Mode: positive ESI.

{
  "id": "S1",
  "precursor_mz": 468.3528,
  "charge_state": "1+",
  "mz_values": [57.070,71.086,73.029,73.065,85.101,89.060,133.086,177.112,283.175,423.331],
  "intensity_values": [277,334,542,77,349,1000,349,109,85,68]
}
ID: Ion C23H50NO8+, likely [M+NH4]+ of C23H46O8; structure open. (p = 0.80). RT = 417 s.
Chance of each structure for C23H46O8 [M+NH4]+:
  CCCCCCCCCCOCCOCCOCCOCCOCCOCCOC=O (in silico) 0.19
  not listed 0.81
Fragment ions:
  57.070: C4H9+
  71.086: C5H11+
  73.029: C3H5O2+
  73.065: C4H9O+
  85.101: C6H13+
  89.060: C4H9O2+
  283.175: C12H27O7+
  423.331: C22H47O7+

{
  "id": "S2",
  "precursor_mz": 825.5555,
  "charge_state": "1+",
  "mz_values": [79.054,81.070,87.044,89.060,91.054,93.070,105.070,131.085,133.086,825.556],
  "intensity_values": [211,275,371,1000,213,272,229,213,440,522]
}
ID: Best ion formula, uncertain: C40H82NaO15+. This ion alone may not settle the call. (p = 0.73). RT = 418 s.
Fragment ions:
  79.054: C6H7+
  81.070: C6H9+
  87.044: C4H7O2+
  89.060: C4H9O2+
  91.054: C7H7+
  93.070: C7H9+
  105.070: C8H9+
  131.085: C10H11+
  825.556: C40H82NaO15+ precursor

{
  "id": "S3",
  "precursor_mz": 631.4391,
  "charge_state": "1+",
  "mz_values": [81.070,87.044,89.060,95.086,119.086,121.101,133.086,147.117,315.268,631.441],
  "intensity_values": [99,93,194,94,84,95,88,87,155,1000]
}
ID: Ion C32H64NaO10+, likely [M+Na]+ of C32H64O10; structure open. Likely class: Fatty Acyls. This ion alone may not settle the call. (p = 0.87). RT = 418 s.
Fragment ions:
  81.070: C6H9+
  87.044: C4H7O2+
  89.060: C4H9O2+
  95.086: C7H11+
  119.086: C9H11+
  121.101: C9H13+
  147.117: C11H15+
  315.268: C22H35O+
  631.441: C32H64NaO10+ precursor

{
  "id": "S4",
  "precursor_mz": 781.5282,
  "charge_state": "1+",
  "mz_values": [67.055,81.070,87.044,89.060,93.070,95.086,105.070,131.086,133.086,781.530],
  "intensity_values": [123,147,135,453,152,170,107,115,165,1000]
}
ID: Ion C38H78NaO14+, likely [M+Na]+ of C38H78O14; structure open. Likely class: Organooxygen compounds. This ion alone may not settle the call. (p = 0.85). RT = 418 s.
Fragment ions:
  67.055: C5H7+
  81.070: C6H9+
  87.044: C4H7O2+
  89.060: C4H9O2+
  93.070: C7H9+
  95.086: C7H11+
  105.070: C8H9+
  131.086: C10H11+
  781.530: C38H78NaO14+ precursor

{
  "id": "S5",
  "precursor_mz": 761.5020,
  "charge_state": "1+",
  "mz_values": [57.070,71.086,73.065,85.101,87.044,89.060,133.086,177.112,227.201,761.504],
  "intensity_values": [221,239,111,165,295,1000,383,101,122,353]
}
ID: Fragments with one fitting formula: 89.060 C4H9O2+, 87.044 C4H7O2+, 85.101 C6H13+, 73.065 C4H9O+, 71.086 C5H11+, 57.070 C4H9+. Possible markers: 89.060 (polyethylene glycol unit). RT = 418 s

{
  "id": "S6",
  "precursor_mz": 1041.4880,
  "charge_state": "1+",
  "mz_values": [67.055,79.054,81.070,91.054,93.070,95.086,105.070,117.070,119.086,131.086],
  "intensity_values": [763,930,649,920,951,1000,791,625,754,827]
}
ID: Fragments with one fitting formula: 131.086 C10H11+, 119.086 C9H11+, 117.070 C9H9+, 105.070 C8H9+, 95.086 C7H11+, 93.070 C7H9+, 91.054 C7H7+, 81.070 C6H9+, 79.054 C6H7+, 67.055 C5H7+. Possible markers: 91.054 (benzyl or tropylium). RT = 419 s

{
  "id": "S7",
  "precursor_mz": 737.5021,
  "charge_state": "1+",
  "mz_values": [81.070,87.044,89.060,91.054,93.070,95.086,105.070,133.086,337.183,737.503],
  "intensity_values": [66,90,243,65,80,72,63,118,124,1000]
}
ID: Ion C36H74NaO13+, likely [M+Na]+ of C36H74O13; structure open. This ion alone may not settle the call. (p = 0.82). RT = 419 s.
Fragment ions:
  81.070: C6H9+
  87.044: C4H7O2+
  89.060: C4H9O2+
  91.054: C7H7+
  93.070: C7H9+
  95.086: C7H11+
  105.070: C8H9+
  737.503: C36H74NaO13+ precursor

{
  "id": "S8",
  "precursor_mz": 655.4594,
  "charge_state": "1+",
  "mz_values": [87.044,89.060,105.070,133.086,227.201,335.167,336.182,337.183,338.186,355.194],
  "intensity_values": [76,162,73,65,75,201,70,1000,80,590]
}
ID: Fragments with one fitting formula: 105.070 C8H9+, 89.060 C4H9O2+, 87.044 C4H7O2+. Possible markers: 89.060 (polyethylene glycol unit). RT = 420 s

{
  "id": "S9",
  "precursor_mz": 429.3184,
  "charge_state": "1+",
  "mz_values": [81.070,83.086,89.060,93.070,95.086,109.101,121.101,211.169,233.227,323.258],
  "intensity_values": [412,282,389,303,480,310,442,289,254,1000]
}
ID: [M+Na]+ of C22H46O6; a weak lead is Laureth-5, CCCCCCCCCCCCOCCOCCOCCOCCOCCO or something close to it. This ion alone may not settle the call. (p = 0.51). RT = 420 s.
Fragment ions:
  81.070: C6H9+
  83.086: C6H11+
  93.070: C7H9+
  95.086: C7H11+
  109.101: C8H13+
  121.101: C9H13+
  211.169: C13H23O2+
  233.227: C17H29+
  323.258: C20H35O3+

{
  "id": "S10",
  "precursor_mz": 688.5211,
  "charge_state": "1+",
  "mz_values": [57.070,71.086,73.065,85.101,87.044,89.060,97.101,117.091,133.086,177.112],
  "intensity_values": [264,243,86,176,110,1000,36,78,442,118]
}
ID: [M+NH4]+ of C34H70O12; a weak lead is CCCCCCCCCCCCOCCOCCOCCOCCOCCOCCOCCOCCOCCOCCOCCO or something close to it. Likely class: Organooxygen compounds. (p = 0.57). RT = 420 s.
Chance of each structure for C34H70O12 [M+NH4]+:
  CCCCCCCCCCCCOCCOCCOCCOCCOCCOCCOCCOCCOCCOCCOCCO 0.57
  not listed 0.43
Fragment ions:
  57.070: C4H9+
  71.086: C5H11+
  73.065: C4H9O+
  85.101: C6H13+
  87.044: C4H7O2+
  89.060: C4H9O2+
  117.091: C6H13O2+

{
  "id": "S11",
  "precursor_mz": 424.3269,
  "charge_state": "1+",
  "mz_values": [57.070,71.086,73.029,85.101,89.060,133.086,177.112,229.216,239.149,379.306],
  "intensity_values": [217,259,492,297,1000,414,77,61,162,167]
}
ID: Ion C21H46NO7+, likely [M+NH4]+ of C21H42O7; structure open. Likely class: Carboxylic acids and derivatives. (p = 0.82). RT = 420 s.
Chance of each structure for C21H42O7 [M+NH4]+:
  CCCCCCCCCCOCCOCCOCCOCCOCCOC=O (in silico) 0.17
  not listed 0.83
Fragment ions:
  57.070: C4H9+
  71.086: C5H11+
  73.029: C3H5O2+
  85.101: C6H13+
  89.060: C4H9O2+
  229.216: C14H29O2+
  239.149: C10H23O6+
  379.306: C20H43O6+

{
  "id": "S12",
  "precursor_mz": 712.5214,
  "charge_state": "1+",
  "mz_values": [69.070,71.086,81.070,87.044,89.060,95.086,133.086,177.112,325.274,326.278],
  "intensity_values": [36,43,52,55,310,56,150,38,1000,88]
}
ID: Ion C36H74NO12+, likely [M+NH4]+ of C36H70O12; structure open. (p = 0.75). RT = 420 s.
Fragment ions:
  71.086: C5H11+
  81.070: C6H9+
  87.044: C4H7O2+
  89.060: C4H9O2+
  95.086: C7H11+
  325.274: C20H37O3+

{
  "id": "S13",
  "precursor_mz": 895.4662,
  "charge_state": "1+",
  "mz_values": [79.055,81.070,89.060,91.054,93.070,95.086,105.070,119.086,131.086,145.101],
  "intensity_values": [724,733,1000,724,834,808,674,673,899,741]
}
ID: Fragments with one fitting formula: 145.101 C11H13+, 131.086 C10H11+, 119.086 C9H11+, 105.070 C8H9+, 95.086 C7H11+, 93.070 C7H9+, 91.054 C7H7+, 89.060 C4H9O2+, 81.070 C6H9+, 79.055 C6H7+. Possible markers: 91.054 (benzyl or tropylium), 89.060 (polyethylene glycol unit). RT = 421 s

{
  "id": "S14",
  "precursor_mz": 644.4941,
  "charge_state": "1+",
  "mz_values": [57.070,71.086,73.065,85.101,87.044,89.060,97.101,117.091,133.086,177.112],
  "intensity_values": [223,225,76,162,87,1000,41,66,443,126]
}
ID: [M+NH4]+ of C32H66O11; a weak lead is CCCCCCCCCCCCOCCOCCOCCOCCOCCOCCOCCOCCOCCOCCO or something close to it. Likely class: Organooxygen compounds. (p = 0.53). RT = 421 s.
Chance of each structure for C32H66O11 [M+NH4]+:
  CCCCCCCCCCCCOCCOCCOCCOCCOCCOCCOCCOCCOCCOCCO 0.53
  not listed 0.47
Fragment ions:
  57.070: C4H9+
  71.086: C5H11+
  73.065: C4H9O+
  85.101: C6H13+
  87.044: C4H7O2+
  89.060: C4H9O2+
  97.101: C7H13+
  117.091: C6H13O2+

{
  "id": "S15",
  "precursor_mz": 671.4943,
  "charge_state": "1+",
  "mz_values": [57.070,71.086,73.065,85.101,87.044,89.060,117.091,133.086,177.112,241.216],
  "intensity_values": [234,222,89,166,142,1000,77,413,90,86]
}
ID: [M+H]+ of C34H70O12; a weak lead is CCCCCCCCCCCCOCCOCCOCCOCCOCCOCCOCCOCCOCCOCCOCCO or something close to it. Likely class: Organooxygen compounds. (p = 0.50). RT = 422 s.
Chance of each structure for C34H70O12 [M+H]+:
  CCCCCCCCCCCCOCCOCCOCCOCCOCCOCCOCCOCCOCCOCCOCCO 0.50
  not listed 0.50
Fragment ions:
  57.070: C4H9+
  71.086: C5H11+
  73.065: C4H9O+
  85.101: C6H13+
  87.044: C4H7O2+
  89.060: C4H9O2+
  117.091: C6H13O2+
  241.216: C15H29O2+

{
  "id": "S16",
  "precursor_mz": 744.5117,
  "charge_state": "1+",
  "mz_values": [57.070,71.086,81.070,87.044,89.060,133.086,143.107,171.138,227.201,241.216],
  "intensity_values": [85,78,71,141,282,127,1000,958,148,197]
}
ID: [M+NH4]+ of C36H70O14; a weak lead is CCCCCCCC(=O)OCCOCCOCCOCCOCCOCCOCCOCCOCCOCCOCCOC(=O)CCCCC or something close to it. (p = 0.51). RT = 422 s.
Chance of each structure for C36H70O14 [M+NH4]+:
  CCCCCCCC(=O)OCCOCCOCCOCCOCCOCCOCCOCCOCCOCCOCCOC(=O)CCCCC 0.20
  CCCCCC(=O)OCCOCCOCCOCCOCCOCCOCCOCCOCCOCCOCCOC(=O)C(CC)CCCC 0.15
  not listed 0.65
Fragment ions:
  57.070: C4H9+
  71.086: C5H11+
  81.070: C6H9+
  87.044: C4H7O2+
  89.060: C4H9O2+
  143.107: C8H15O2+
  171.138: C10H19O2+
  227.201: C14H27O2+
  241.216: C15H29O2+

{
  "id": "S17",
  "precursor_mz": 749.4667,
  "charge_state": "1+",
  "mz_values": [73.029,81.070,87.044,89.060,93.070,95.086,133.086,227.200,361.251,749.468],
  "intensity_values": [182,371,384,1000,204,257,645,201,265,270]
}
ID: Ion C36H70NaO14+, likely [M+Na]+ of C36H70O14; structure open. This ion alone may not settle the call. (p = 0.85). RT = 422 s.
Fragment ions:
  73.029: C3H5O2+
  81.070: C6H9+
  87.044: C4H7O2+
  89.060: C4H9O2+
  93.070: C7H9+
  95.086: C7H11+
  227.200: C14H27O2+
  749.468: C36H70NaO14+ precursor

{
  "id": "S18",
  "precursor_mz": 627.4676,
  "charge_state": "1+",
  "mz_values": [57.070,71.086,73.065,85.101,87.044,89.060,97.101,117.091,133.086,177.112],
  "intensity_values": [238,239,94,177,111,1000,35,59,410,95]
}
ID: [M+H]+ of C32H66O11; a weak lead is CCCCCCCCCCCCOCCOCCOCCOCCOCCOCCOCCOCCOCCOCCO or something close to it. (p = 0.54). RT = 423 s.
Chance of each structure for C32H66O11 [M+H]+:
  CCCCCCCCCCCCOCCOCCOCCOCCOCCOCCOCCOCCOCCOCCO 0.54
  not listed 0.46
Fragment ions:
  57.070: C4H9+
  71.086: C5H11+
  73.065: C4H9O+
  85.101: C6H13+
  87.044: C4H7O2+
  89.060: C4H9O2+
  117.091: C6H13O2+

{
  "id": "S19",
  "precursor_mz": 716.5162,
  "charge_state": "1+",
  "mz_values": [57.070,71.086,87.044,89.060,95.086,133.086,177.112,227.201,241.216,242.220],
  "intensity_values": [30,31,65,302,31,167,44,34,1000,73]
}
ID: Ion C35H74NO13+, likely [M+NH4]+ of C35H70O13; structure open. This scan alone may not settle the call. (p = 0.79). RT = 423 s.
Chance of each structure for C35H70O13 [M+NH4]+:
  CCCCCCCCCCCCCOCCOCCOCCOCCOCCOCCOCCOCCOCCOCCOCC(=O)O 0.35
  not listed 0.65
Fragment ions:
  87.044: C4H7O2+
  89.060: C4H9O2+
  241.216: C15H29O2+

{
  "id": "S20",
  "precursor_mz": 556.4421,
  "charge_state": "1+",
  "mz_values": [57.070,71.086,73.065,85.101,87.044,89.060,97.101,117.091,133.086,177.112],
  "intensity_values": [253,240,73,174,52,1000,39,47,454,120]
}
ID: [M+NH4]+ of C28H58O9; probably Octaethylene glycol monododecyl ether, CCCCCCCCCCCCOCCOCCOCCOCCOCCOCCOCCOCCO or a near isomer. (p = 0.74). RT = 423 s.
Chance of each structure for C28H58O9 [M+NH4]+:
  Octaethylene glycol monododecyl ether, CCCCCCCCCCCCOCCOCCOCCOCCOCCOCCOCCOCCO 0.74
  not listed 0.26
Fragment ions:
  57.070: C4H9+
  71.086: C5H11+
  73.065: C4H9O+
  85.101: C6H13+
  87.044: C4H7O2+
  89.060: C4H9O2+
  117.091: C6H13O2+

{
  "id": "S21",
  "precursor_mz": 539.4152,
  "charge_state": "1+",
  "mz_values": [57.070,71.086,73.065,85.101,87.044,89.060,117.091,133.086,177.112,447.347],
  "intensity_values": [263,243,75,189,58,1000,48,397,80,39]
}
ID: [M+H]+ of C28H58O9; probably Octaethylene glycol monododecyl ether, CCCCCCCCCCCCOCCOCCOCCOCCOCCOCCOCCOCCO or a near isomer. Likely class: Organooxygen compounds. (p = 0.72). RT = 424 s.
Chance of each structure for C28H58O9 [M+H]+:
  Octaethylene glycol monododecyl ether, CCCCCCCCCCCCOCCOCCOCCOCCOCCOCCOCCOCCO 0.72
  not listed 0.28
Fragment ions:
  57.070: C4H9+
  71.086: C5H11+
  73.065: C4H9O+
  85.101: C6H13+
  87.044: C4H7O2+
  89.060: C4H9O2+
  117.091: C6H13O2+

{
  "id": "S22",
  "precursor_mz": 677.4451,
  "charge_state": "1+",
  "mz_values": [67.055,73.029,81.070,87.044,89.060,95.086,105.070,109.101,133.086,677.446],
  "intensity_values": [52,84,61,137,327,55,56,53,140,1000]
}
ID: Ion C33H66NaO12+, likely [M+Na]+ of C33H66O12; structure open. This ion alone may not settle the call. (p = 0.81). RT = 424 s.
Fragment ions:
  67.055: C5H7+
  73.029: C3H5O2+
  81.070: C6H9+
  87.044: C4H7O2+
  89.060: C4H9O2+
  95.086: C7H11+
  105.070: C8H9+
  109.101: C8H13+
  677.446: C33H66NaO12+ precursor

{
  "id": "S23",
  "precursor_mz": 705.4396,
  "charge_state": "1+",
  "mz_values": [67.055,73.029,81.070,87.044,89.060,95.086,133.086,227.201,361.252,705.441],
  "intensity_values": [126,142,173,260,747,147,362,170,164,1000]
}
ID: [M+Na]+ of C34H66O13; a weak lead is CCCCCCCC(=O)OCCOCCOCCOCCOCCOCCOCCOCCOCCOCCOC(=O)CCCCC or something close to it. Likely class: Fatty Acyls. This ion alone may not settle the call. (p = 0.51). RT = 424 s.
Fragment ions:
  67.055: C5H7+
  73.029: C3H5O2+
  81.070: C6H9+
  87.044: C4H7O2+
  89.060: C4H9O2+
  95.086: C7H11+
  227.201: C14H27O2+
  361.252: C26H33O+
  705.441: C34H66NaO13+ precursor

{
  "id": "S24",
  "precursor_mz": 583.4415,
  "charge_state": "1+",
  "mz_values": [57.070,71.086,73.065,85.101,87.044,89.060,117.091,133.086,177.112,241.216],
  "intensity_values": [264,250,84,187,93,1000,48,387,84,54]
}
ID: [M+H]+ of C30H62O10; probably Polidocanol, CCCCCCCCCCCCOCCOCCOCCOCCOCCOCCOCCOCCOCCO or a near isomer. Likely class: Organooxygen compounds. (p = 0.86). RT = 424 s.
Chance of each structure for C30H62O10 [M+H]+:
  Polidocanol, CCCCCCCCCCCCOCCOCCOCCOCCOCCOCCOCCOCCOCCO 0.86
  not listed 0.14
Fragment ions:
  57.070: C4H9+
  71.086: C5H11+
  73.065: C4H9O+
  85.101: C6H13+
  87.044: C4H7O2+
  89.060: C4H9O2+
  117.091: C6H13O2+
  241.216: C15H29O2+

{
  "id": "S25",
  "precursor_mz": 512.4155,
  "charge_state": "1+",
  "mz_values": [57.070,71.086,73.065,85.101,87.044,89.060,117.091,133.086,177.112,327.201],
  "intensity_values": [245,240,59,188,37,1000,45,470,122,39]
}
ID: [M+NH4]+ of C26H54O8; a weak lead is Dodecylheptaglycol, CCCCCCCCCCCCOCCOCCOCCOCCOCCOCCOCCO or something close to it. Likely class: Organooxygen compounds. (p = 0.54). RT = 424 s.
Chance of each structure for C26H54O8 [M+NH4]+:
  Dodecylheptaglycol, CCCCCCCCCCCCOCCOCCOCCOCCOCCOCCOCCO 0.54
  not listed 0.46
Fragment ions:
  57.070: C4H9+
  71.086: C5H11+
  73.065: C4H9O+
  85.101: C6H13+
  89.060: C4H9O2+
  117.091: C6H13O2+

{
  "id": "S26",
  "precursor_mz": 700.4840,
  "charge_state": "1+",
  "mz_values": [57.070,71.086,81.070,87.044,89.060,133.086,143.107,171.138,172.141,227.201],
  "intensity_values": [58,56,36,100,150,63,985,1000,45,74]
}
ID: [M+NH4]+ of C34H66O13; a weak lead is CCCCCCCC(=O)OCCOCCOCCOCCOCCOCCOCCOCCOCCOCCOC(=O)CCCCC or something close to it. Likely class: Fatty Acyls. (p = 0.51). RT = 425 s.
Chance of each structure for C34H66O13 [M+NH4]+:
  CCCCCCCC(=O)OCCOCCOCCOCCOCCOCCOCCOCCOCCOCCOC(=O)CCCCC 0.24
  CCCCCC(=O)OCCOCCOCCOCCOCCOCCOCCOCCOCCOCCOC(=O)C(CC)CCCC 0.16
  not listed 0.60
Fragment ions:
  57.070: C4H9+
  71.086: C5H11+
  87.044: C4H7O2+
  89.060: C4H9O2+
  143.107: C8H15O2+
  171.138: C10H19O2+
  227.201: C14H27O2+

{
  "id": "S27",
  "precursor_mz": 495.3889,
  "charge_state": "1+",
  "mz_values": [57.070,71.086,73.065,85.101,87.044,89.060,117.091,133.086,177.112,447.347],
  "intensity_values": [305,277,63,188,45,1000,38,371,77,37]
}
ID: [M+H]+ of C26H54O8; a weak lead is Dodecylheptaglycol, CCCCCCCCCCCCOCCOCCOCCOCCOCCOCCOCCO or something close to it. Likely class: Organooxygen compounds. (p = 0.51). RT = 425 s.
Chance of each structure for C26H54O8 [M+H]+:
  Dodecylheptaglycol, CCCCCCCCCCCCOCCOCCOCCOCCOCCOCCOCCO 0.51
  not listed 0.49
Fragment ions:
  57.070: C4H9+
  71.086: C5H11+
  73.065: C4H9O+
  85.101: C6H13+
  87.044: C4H7O2+
  89.060: C4H9O2+

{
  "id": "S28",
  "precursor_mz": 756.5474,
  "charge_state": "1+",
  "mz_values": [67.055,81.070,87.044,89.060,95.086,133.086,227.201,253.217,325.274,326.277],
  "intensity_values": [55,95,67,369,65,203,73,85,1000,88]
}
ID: Best ion formula, uncertain: C38H78NO13+. (p = 0.53). RT = 425 s.
Chance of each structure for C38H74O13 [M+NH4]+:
  CCCCCCC(O)CC=CCCCCCCCC(=O)OCCOCCOCCOCCOCCOCCOCCOCCOCCOCCO (in silico) 0.11
  not listed 0.89
Fragment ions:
  67.055: C5H7+
  81.070: C6H9+
  87.044: C4H7O2+
  89.060: C4H9O2+
  95.086: C7H11+
  227.201: C14H27O2+
  253.217: C16H29O2+
  325.274: C20H37O3+

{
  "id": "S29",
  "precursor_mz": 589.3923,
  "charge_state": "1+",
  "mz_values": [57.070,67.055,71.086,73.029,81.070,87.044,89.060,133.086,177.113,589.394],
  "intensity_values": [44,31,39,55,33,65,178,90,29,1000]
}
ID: Ion C29H58NaO10+, likely [M+Na]+ of C29H58O10; structure open. This ion alone may not settle the call. (p = 0.78). RT = 425 s.
Fragment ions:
  57.070: C4H9+
  67.055: C5H7+
  71.086: C5H11+
  73.029: C3H5O2+
  81.070: C6H9+
  87.044: C4H7O2+
  89.060: C4H9O2+
  589.394: C29H58NaO10+ precursor

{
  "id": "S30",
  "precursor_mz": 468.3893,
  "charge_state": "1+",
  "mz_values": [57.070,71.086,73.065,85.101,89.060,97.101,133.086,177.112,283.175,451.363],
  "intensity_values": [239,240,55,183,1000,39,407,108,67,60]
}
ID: [M+NH4]+ of C24H50O7; a weak lead is Hexaethylene glycol monododecyl ether, CCCCCCCCCCCCOCCOCCOCCOCCOCCOCCO or something close to it. Likely class: Organooxygen compounds. (p = 0.57). RT = 426 s.
Chance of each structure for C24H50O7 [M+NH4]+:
  Hexaethylene glycol monododecyl ether, CCCCCCCCCCCCOCCOCCOCCOCCOCCOCCO 0.57
  not listed 0.43
Fragment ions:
  57.070: C4H9+
  71.086: C5H11+
  73.065: C4H9O+
  85.101: C6H13+
  283.175: C12H27O7+
  451.363: C24H51O7+

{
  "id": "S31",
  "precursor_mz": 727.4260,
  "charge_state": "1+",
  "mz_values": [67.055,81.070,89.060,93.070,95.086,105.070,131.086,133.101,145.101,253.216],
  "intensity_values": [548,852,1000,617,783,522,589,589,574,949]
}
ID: Candidate ion formulas, none certain: C38H63O13+ (score 0.75, explains 100%). The first would be C38H62O13 as [M+H]+. Assuming C38H63O13+: peaks explained: 253.216 C16H29O2+, 145.101 C11H13+, 131.086 C10H11+, 105.070 C8H9+, 95.086 C7H11+, 93.070 C7H9+, 89.060 C4H9O2+, 81.070 C6H9+, 67.055 C5H7+. RT = 426 s

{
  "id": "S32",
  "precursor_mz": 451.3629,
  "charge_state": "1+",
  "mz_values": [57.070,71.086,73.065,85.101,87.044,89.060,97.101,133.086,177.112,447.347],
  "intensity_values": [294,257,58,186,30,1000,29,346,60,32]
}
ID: [M+H]+ of C24H50O7; a weak lead is Hexaethylene glycol monododecyl ether, CCCCCCCCCCCCOCCOCCOCCOCCOCCOCCO or something close to it. Likely class: Organooxygen compounds. (p = 0.54). RT = 426 s.
Chance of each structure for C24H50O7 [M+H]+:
  Hexaethylene glycol monododecyl ether, CCCCCCCCCCCCOCCOCCOCCOCCOCCOCCO 0.54
  not listed 0.46
Fragment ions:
  57.070: C4H9+
  71.086: C5H11+
  73.065: C4H9O+
  85.101: C6H13+

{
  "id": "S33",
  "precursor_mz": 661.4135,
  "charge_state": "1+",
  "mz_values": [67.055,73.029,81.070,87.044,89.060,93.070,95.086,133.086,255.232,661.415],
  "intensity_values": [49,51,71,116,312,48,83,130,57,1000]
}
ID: Ion C32H62NaO12+, likely [M+Na]+ of C32H62O12; structure open. This ion alone may not settle the call. (p = 0.85). RT = 426 s.
Fragment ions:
  67.055: C5H7+
  73.029: C3H5O2+
  81.070: C6H9+
  87.044: C4H7O2+
  89.060: C4H9O2+
  93.070: C7H9+
  95.086: C7H11+
  255.232: C16H31O2+
  661.415: C32H62NaO12+ precursor

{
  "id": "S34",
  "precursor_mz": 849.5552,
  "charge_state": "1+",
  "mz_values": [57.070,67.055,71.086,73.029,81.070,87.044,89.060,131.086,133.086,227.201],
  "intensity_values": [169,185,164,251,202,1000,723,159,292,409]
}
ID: Fragments with one fitting formula: 131.086 C10H11+, 89.060 C4H9O2+, 87.044 C4H7O2+, 81.070 C6H9+, 73.029 C3H5O2+, 71.086 C5H11+, 67.055 C5H7+, 57.070 C4H9+. Possible markers: 89.060 (polyethylene glycol unit). RT = 426 s

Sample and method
Species: Homo sapiens
Acquired on: Q Exactive
This injection: swab type: S1; extract: 90% methanol; method: C18 RP-UHPLC Q Exactive positive; material: feces
Project: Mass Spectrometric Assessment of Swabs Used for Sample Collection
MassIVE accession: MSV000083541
